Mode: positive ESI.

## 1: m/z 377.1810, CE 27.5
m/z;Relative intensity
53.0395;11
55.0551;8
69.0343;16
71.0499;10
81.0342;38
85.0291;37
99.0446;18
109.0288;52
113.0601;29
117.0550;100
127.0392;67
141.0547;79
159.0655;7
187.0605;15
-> Tentative composition C17H29O9+. Estimated probability 0.57.
Fragment ions: 53.0395 C4H5+; 55.0551 C4H7+; 69.0343 C4H5O+; 71.0499 C4H7O+; 81.0342 C5H5O+; 85.0291 C4H5O2+; 99.0446 C5H7O2+; 109.0288 C6H5O2+; 113.0601 C6H9O2+; 117.0550 C5H9O3+; 127.0392 C6H7O3+; 141.0547 C7H9O3+; 159.0655 C7H11O4+; 187.0605 C8H11O5+ (loss of C9H18O4)

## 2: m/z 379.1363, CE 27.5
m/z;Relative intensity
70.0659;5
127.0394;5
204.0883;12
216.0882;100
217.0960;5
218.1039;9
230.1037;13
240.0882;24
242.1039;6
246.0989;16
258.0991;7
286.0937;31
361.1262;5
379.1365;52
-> Likely formula C15H18N6O6 ([M+H]+, ion C15H19N6O6+). Estimated probability 0.90.
Fragment ions: 70.0659 C4H8N+; 127.0394 C6H7O3+; 204.0883 C9H10N5O+ (loss of C6H9NO5); 218.1039 C10H12N5O+ (loss of C5H7NO5); 242.1039 C12H12N5O+ (loss of C3H7NO5); 246.0989 C11H12N5O2+ (loss of C4H7NO4); 258.0991 C12H12N5O2+ (loss of C3H7NO4); 286.0937 C13H12N5O3+ (loss of C2H7NO3); 361.1262 C15H17N6O5+ (loss of H2O); 379.1365 C15H19N6O6+ precursor
Candidates for C15H18N6O6 [M+H]+, with the chance of each: COC(=O)NC(C(=O)O)C(O)Cc1c(C)nc2n(C)c3nc[nH]c3c(=O)n12 (in silico): 22%; none of these: 78%

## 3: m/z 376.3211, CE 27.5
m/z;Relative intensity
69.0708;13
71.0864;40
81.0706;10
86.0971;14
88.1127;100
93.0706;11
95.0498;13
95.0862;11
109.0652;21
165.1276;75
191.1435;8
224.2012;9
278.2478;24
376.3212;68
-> Likely formula C24H41NO2 ([M+H]+, ion C24H42NO2+). Estimated probability 0.75.
Fragment ions: 69.0708 C5H9+; 71.0864 C5H11+; 81.0706 C6H9+; 86.0971 C5H12N+; 88.1127 C5H14N+; 93.0706 C7H9+; 95.0498 C6H7O+; 95.0862 C7H11+; 109.0652 C7H9O+; 165.1276 C11H17O+; 191.1435 C13H19O+ (loss of C11H23NO); 224.2012 C14H26NO+ (loss of C10H16O); 278.2478 C18H32NO+ (loss of C6H10O); 376.3212 C24H42NO2+ precursor

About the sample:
Organism listed for the study: Begonia cucullata
Instrument: Q Exactive
Dataset: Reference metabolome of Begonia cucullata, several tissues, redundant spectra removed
